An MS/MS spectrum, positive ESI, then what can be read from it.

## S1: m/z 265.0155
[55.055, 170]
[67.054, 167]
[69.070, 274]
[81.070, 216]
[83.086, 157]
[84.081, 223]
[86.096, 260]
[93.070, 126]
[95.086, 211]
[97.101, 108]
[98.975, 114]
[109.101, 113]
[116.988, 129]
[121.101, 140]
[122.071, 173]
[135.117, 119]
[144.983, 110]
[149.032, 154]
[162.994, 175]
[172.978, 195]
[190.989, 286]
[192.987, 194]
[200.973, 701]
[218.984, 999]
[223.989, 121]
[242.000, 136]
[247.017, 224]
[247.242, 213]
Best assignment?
Fragments with one fitting formula: 55.055 C4H7+. Observed at 72 s.

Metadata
Species: Mus musculus
Mass spectrometer: Q Exactive
Preparation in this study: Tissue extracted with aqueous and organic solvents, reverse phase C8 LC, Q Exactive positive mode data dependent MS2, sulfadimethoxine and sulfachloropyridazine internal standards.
Run details: time: 89 days post infection; material: small intestine contents; treatment: uninfected control; method: C8 reverse phase, positive mode, Q Exactive ddMS2
Study: Mice GIMap Small-Intestine Positive
